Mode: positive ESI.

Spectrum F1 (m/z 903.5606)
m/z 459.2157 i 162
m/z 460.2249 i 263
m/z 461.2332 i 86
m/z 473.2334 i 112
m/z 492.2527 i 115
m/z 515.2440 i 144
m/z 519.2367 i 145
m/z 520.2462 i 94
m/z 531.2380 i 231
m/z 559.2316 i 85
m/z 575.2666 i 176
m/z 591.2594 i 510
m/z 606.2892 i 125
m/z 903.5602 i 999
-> Tentative composition C55H75N4O7+. Likely class: Tetrapyrroles and derivatives. Estimated probability 0.53. RT 436 s.
Annotated peaks: 460.2249: C27H30N3O4+; 519.2367: C31H35O7+; 575.2666: C35H35N4O4+; 591.2594: C35H35N4O5+; 606.2892: C38H40NO6+; 903.5602: precursor

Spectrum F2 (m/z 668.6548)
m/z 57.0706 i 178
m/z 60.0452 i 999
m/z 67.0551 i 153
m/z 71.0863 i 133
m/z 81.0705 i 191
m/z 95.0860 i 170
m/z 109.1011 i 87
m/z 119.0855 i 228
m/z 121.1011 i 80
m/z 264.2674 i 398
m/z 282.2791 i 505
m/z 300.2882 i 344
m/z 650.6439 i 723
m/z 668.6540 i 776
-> Probably Cer 42:0;O3, C42H85NO4, as [M+H]+. Estimated probability 0.71. RT 432 s.
Annotated peaks: 57.0706: C4H9+; 60.0452: C2H6NO+; 67.0551: C5H7+; 71.0863: C5H11+; 81.0705: C6H9+; 95.0860: C7H11+; 109.1011: C8H13+; 119.0855: C9H11+; 121.1011: C9H13+; 282.2791: C18H36NO+; 650.6439: C42H84NO3+ loss of H2O; 668.6540: precursor

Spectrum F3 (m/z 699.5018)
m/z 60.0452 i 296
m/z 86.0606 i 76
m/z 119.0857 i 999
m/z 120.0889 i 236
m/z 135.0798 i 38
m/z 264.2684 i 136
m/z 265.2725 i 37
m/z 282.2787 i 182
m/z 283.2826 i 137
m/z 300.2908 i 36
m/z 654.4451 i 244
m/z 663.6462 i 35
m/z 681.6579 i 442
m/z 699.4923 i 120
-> Mass differences fit C2H7N to 654.4451. By mass alone: 119.0857 C9H11+, 86.0606 C4H8NO+, 60.0452 C2H6NO+. No confident formula. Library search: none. RT 439 s.

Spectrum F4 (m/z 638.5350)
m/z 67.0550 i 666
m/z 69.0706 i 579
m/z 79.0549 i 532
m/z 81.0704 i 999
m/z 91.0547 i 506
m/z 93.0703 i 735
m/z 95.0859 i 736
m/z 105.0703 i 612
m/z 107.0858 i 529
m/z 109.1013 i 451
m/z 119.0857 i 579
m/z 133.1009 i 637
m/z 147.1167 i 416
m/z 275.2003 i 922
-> Tentative composition C38H72NO6+. RT 447 s.
Annotated peaks: 67.0550: C5H7+; 69.0706: C5H9+; 79.0549: C6H7+; 81.0704: C6H9+; 91.0547: C7H7+; 93.0703: C7H9+; 95.0859: C7H11+; 105.0703: C8H9+; 107.0858: C8H11+; 109.1013: C8H13+; 119.0857: C9H11+; 133.1009: C10H13+; 147.1167: C11H15+; 275.2003: C18H27O2+

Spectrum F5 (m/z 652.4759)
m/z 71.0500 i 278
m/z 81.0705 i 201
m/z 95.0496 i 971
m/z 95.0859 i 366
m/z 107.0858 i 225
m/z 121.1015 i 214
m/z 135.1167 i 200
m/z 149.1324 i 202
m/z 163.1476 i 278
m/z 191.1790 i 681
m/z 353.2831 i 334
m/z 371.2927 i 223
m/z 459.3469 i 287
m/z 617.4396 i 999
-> Mass differences fit H2O + NH3 to 617.4396. By mass alone: 149.1324 C11H17+, 135.1167 C10H15+, 121.1015 C9H13+, 107.0858 C8H11+, 95.0859 C7H11+, 81.0705 C6H9+, 71.0500 C4H7O+. Ranked ion formulas (unconfirmed): C37H66NO8+ 0.26. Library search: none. RT 434 s.

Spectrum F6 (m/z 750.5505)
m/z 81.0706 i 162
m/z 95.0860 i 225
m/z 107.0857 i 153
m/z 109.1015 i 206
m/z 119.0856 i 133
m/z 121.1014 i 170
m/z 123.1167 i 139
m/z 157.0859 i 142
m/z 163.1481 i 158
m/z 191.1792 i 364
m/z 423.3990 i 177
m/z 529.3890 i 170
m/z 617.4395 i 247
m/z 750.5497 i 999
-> By mass alone: 163.1481 C12H19+, 123.1167 C9H15+, 121.1014 C9H13+, 119.0856 C9H11+, 109.1015 C8H13+, 107.0857 C8H11+, 95.0860 C7H11+, 81.0706 C6H9+. Ranked ion formulas (unconfirmed): C43H76NO9+ 0.45. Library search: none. RT 451 s.

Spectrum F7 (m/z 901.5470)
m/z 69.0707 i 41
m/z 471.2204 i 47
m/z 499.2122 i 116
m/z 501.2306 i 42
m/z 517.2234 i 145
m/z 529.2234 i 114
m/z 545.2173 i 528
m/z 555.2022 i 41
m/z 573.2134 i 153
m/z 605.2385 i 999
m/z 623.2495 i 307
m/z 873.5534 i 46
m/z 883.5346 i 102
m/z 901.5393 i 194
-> C55H73N4O7+; most likely C55H72N4O7 as [M+H]+. No structure assigned. Estimated probability 0.85. RT 429 s.
Annotated peaks: 69.0707: C5H9+; 573.2134: C34H29N4O5+; 605.2385: C35H33N4O6+; 623.2495: C35H35N4O7+; 873.5534: C54H73N4O6+ loss of CO; 883.5346: C55H71N4O6+ loss of H2O; 901.5393: precursor
Candidates for C55H72N4O7 [M+H]+, with the chance of each: C=Cc1c(C)c2cc3nc(c4c5[nH]c(cc6nc(cc1[nH]2)C(C=O)=C6CC)c(C)c5C(=O)C4(O)C(=O)OC)C(CCC(=O)OCC=C(C)CCCC(C)CCCC(C)CCCC(C)C)C3C, p=0.30; C=Cc1c(C)c2cc3nc(c4c5[nH]c(cc6nc(cc1[nH]2)C(C=O)=C6CC)c(C)c5C(=O)C4C(=O)OC)C(CCC(=O)OCC=C(C)CCCC(C)CCCC(C)CCCC(C)C)C3(C)O (in silico), p=0.03; other, p=0.67

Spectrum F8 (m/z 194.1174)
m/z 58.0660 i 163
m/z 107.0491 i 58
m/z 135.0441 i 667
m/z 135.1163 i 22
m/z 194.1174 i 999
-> C11H16NO2+; most likely C11H16NO2 as [M]+. No structure assigned. Estimated probability 0.88. RT 431 s.
Annotated peaks: 58.0660: C3H8N+ loss of C8H8O2; 107.0491: C7H7O+ loss of C4H9NO; 135.0441: C8H7O2+ loss of C3H9N; 194.1174: precursor
Candidates for C11H16NO2 [M]+, with the chance of each: (4-carboxyphenyl)methyl-trimethylazanium, C[N+](C)(C)Cc1ccc(C(=O)O)cc1, p=0.57; (3-carboxyphenyl)methyl-trimethylazanium, C[N+](C)(C)Cc1cccc(C(=O)O)c1, p=0.06; other, p=0.37

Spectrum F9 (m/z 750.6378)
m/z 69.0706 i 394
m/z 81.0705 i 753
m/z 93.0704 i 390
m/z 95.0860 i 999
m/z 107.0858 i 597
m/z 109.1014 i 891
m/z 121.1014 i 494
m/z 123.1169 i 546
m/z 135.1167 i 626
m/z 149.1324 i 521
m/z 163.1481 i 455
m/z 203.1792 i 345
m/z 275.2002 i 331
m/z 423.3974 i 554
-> By mass alone: 163.1481 C12H19+, 149.1324 C11H17+, 135.1167 C10H15+, 123.1169 C9H15+, 121.1014 C9H13+, 109.1014 C8H13+, 107.0858 C8H11+, 95.0860 C7H11+, 93.0704 C7H9+, 81.0705 C6H9+, 69.0706 C5H9+. Ranked ion formulas (unconfirmed): C49H84NO4+ 0.40. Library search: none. RT 446 s.

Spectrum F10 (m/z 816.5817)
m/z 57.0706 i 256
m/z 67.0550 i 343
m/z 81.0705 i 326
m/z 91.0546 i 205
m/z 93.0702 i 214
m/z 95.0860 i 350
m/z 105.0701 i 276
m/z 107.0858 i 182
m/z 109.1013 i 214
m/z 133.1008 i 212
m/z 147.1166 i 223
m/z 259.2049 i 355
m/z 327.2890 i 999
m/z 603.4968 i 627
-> By mass alone: 147.1166 C11H15+, 109.1013 C8H13+, 107.0858 C8H11+, 105.0701 C8H9+, 95.0860 C7H11+, 93.0702 C7H9+, 91.0546 C7H7+, 81.0705 C6H9+, 67.0550 C5H7+, 57.0706 C4H9+. No confident formula. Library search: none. RT 425 s.

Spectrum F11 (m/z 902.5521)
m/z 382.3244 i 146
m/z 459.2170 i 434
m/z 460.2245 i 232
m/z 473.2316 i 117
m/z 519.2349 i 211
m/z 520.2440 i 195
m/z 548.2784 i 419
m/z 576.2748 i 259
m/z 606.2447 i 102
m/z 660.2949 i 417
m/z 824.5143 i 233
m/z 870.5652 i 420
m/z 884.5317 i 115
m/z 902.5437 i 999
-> C55H73N4O7+; most likely C55H72N4O7 as [M+H]+. No structure assigned. What was isolated is the M+1 isotope of that ion. Estimated probability 0.80. RT 425 s.

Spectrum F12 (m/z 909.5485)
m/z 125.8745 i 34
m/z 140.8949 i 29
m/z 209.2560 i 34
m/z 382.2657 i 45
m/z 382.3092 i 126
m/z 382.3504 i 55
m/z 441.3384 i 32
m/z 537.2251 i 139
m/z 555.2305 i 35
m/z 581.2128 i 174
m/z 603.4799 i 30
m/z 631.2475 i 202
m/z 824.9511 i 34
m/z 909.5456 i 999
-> Tentative composition C55H74N4NaO6+. A better scan would help confirm this. RT 433 s.

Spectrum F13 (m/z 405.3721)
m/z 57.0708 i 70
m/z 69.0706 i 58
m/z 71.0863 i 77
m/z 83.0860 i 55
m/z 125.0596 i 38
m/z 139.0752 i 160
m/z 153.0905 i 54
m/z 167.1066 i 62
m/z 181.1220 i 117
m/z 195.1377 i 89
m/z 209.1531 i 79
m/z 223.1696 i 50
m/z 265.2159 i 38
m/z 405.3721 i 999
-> Tentative composition C27H49O2+. A better scan would help confirm this. Estimated probability 0.68. RT 445 s.
Annotated peaks: 57.0708: C4H9+; 69.0706: C5H9+; 71.0863: C5H11+; 83.0860: C6H11+; 125.0596: C7H9O2+; 139.0752: C8H11O2+; 153.0905: C9H13O2+; 167.1066: C10H15O2+; 181.1220: C11H17O2+; 195.1377: C12H19O2+; 209.1531: C13H21O2+ loss of C14H28; 223.1696: C14H23O2+ loss of C13H26; 265.2159: C17H29O2+ loss of C10H20; 405.3721: precursor

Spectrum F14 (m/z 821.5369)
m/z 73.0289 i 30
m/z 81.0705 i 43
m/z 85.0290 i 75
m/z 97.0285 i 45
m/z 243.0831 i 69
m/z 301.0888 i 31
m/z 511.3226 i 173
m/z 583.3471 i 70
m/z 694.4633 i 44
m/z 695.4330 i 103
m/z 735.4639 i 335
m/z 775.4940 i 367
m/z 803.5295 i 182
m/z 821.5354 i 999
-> Mass differences fit H2O to 803.5295, C2H6O to 775.4940. By mass alone: 85.0290 C4H5O2+, 81.0705 C6H9+, 73.0289 C3H5O2+. No confident formula. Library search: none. RT 425 s.

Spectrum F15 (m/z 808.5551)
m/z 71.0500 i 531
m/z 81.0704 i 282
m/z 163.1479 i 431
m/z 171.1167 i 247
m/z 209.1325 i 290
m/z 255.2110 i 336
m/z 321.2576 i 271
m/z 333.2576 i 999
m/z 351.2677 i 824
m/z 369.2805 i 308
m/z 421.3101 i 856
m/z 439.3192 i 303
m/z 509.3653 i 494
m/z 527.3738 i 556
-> By mass alone: 81.0704 C6H9+, 71.0500 C4H7O+. No confident formula. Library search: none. RT 434 s.

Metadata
Species: Ichnocarpus frutescens
MS platform: Q Exactive
Run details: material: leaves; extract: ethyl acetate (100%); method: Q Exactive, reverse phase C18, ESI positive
Title: sdiv ecometabolomics toydataset
